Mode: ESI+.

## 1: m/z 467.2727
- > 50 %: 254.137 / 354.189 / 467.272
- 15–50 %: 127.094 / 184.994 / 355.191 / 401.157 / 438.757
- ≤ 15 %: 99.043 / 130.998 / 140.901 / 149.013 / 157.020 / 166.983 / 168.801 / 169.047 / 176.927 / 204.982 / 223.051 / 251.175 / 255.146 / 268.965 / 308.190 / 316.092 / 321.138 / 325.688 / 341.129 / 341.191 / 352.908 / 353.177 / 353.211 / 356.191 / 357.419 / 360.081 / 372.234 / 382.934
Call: Best ion formula, uncertain: C22H40N2NaO7+. Another ion of the same compound would help confirm this. (p = 0.77). Elutes at 6.2 min.
Annotated peaks: 130.998 = C4H3O5+; 169.047 = C6H10NaO4+; 341.129 = C13H22N2NaO7+ loss of C9H18; 341.191 = C16H30NaO6+ loss of C6H10N2O; 467.272 = precursor

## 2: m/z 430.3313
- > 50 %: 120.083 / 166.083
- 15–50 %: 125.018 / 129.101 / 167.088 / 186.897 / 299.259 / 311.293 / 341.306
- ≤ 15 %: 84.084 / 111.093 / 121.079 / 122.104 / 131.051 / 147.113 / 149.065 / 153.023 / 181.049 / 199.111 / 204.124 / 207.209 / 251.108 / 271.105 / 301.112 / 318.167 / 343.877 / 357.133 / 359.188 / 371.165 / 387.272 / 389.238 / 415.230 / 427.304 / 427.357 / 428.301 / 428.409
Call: The ion is C27H44NO3+. Much of the strong signal is not assigned to this ion. Elutes at 9.0 min.

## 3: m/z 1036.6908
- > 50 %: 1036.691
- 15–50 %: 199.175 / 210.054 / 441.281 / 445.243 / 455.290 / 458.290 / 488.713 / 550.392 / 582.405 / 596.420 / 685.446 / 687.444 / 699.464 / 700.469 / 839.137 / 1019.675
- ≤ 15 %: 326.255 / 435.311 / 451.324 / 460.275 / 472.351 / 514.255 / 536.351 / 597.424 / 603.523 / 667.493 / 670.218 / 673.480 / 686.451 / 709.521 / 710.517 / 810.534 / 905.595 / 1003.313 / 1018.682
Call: C53H94N7O13+; most likely C53H93N7O13 as [M+H]+. No structure assigned. (p = 0.74). Elutes at 9.1 min.
Annotated peaks: 210.054 = C13H8NO2+; 1018.682 = C53H92N7O12+ loss of H2O; 1036.691 = precursor

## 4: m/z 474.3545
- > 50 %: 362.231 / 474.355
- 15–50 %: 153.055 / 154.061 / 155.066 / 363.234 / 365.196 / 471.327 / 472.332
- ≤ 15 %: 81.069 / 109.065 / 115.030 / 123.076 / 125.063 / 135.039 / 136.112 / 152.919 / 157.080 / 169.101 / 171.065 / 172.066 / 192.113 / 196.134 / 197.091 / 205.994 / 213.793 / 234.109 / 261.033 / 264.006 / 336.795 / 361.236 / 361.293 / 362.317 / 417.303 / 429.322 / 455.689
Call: Best ion formula, uncertain: C29H48NO4+. A better scan would help confirm this. Elutes at 9.7 min.

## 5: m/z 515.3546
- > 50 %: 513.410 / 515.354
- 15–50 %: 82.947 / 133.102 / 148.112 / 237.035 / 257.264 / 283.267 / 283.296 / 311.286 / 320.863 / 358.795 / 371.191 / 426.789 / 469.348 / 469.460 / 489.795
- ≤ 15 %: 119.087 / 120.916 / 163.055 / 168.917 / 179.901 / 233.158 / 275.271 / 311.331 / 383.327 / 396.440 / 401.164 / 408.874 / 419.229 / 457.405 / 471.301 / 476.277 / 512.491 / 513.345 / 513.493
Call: Neutral losses: CH2O2 to 469.348. Small ions: 148.112 C10H14N+. Elutes at 10.2 min.

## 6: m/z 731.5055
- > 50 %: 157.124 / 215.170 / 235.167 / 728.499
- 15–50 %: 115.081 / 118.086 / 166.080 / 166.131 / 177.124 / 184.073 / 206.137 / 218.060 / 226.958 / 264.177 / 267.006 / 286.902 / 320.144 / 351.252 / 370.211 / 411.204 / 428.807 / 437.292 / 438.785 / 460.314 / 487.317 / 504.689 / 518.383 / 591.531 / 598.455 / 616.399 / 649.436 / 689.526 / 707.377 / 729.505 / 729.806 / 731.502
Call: Best ion formula, uncertain: C41H72NaO9+. Another ion of the same compound would help confirm this. Much of the strong signal is not assigned to this ion. Elutes at 10.8 min.

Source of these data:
Source given for the study: Homo sapiens
MS platform: maXis
Preparation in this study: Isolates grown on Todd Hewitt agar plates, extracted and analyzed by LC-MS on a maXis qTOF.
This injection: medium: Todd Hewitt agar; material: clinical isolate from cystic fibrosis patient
Title: CF Strains Todd Hewitt Agar
